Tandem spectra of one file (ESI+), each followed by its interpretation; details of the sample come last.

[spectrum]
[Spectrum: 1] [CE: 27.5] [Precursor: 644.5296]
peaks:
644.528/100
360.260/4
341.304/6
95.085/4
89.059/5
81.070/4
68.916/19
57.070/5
By mass alone: 95.085 C7H11+, 89.059 C4H9O2+, 81.070 C6H9+, 57.070 C4H9+. Often a marker: 89.059 (polyethylene glycol unit); isomers are possible.

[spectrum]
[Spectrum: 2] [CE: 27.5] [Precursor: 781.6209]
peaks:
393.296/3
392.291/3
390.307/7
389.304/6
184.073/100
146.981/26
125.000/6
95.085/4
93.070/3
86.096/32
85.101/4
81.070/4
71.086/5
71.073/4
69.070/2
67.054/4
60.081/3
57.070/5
By mass alone: 86.096 C5H12N+, 57.070 C4H9+.

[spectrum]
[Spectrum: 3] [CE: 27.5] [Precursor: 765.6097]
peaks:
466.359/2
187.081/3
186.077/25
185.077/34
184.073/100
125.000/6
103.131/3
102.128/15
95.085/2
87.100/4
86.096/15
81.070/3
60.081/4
By mass alone: 102.128 C6H16N+, 86.096 C5H12N+.

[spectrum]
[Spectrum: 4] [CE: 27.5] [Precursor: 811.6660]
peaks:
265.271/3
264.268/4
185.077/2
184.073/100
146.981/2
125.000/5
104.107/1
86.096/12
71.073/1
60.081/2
Probably SM 42:3;O2, C47H91N2O6P, as [M+H]+.
Peak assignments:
m/z 86.096 C5H12N+
m/z 125.000 C2H6O4P+
m/z 264.268 C18H34N+

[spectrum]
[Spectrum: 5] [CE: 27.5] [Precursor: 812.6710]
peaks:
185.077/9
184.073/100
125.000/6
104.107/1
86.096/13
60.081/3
Probably SM 42:3;O2, C47H91N2O6P, as [M+H]+. What was isolated is the M+1 isotope of that ion.

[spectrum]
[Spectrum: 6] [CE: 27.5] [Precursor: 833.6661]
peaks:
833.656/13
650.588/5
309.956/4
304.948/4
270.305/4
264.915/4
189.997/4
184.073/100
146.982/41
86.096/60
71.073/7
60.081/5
By mass alone: 86.096 C5H12N+, 60.081 C3H10N+.

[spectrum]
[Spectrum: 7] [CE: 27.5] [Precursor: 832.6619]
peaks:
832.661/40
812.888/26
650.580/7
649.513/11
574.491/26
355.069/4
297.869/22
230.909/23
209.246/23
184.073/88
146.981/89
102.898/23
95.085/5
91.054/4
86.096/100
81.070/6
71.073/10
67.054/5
By mass alone: 95.085 C7H11+, 86.096 C5H12N+, 81.070 C6H9+.

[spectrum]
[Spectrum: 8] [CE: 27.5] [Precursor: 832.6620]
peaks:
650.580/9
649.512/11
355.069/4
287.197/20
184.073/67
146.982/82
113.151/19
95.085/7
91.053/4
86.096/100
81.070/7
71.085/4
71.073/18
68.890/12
By mass alone: 95.085 C7H11+, 86.096 C5H12N+, 81.070 C6H9+.

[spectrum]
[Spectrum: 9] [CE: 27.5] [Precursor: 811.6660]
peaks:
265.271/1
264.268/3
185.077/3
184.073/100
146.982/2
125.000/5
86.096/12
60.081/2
Probably SM 42:3;O2, C47H91N2O6P, as [M+H]+.
Peak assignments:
m/z 86.096 C5H12N+
m/z 125.000 C2H6O4P+

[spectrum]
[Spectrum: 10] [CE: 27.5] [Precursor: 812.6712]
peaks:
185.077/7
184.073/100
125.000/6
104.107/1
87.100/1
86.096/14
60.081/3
Probably SM 42:3;O2, C47H91N2O6P, as [M+H]+. What was isolated is the M+1 isotope of that ion.

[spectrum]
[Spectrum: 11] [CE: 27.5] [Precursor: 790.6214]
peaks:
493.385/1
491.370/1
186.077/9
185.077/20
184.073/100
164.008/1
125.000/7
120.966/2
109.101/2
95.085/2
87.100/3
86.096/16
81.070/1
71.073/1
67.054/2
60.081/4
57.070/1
Probably PC 36:1, C44H86NO8P, as [M+H]+. What was isolated is the M+2 isotope of that ion.

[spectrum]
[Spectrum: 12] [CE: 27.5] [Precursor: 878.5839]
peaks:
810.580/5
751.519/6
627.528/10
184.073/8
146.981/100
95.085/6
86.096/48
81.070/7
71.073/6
By mass alone: 95.085 C7H11+, 86.096 C5H12N+, 81.070 C6H9+.

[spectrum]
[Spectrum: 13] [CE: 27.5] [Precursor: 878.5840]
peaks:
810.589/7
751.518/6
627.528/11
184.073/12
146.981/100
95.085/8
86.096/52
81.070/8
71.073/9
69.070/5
By mass alone: 95.085 C7H11+, 86.096 C5H12N+, 81.070 C6H9+.

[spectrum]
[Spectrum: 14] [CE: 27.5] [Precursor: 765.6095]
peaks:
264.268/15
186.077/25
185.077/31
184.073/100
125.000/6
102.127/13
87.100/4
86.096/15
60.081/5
By mass alone: 102.127 C6H16N+, 86.096 C5H12N+.

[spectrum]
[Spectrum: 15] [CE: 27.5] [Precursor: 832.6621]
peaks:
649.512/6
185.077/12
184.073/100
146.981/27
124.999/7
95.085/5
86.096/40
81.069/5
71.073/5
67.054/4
By mass alone: 86.096 C5H12N+, 81.069 C6H9+.
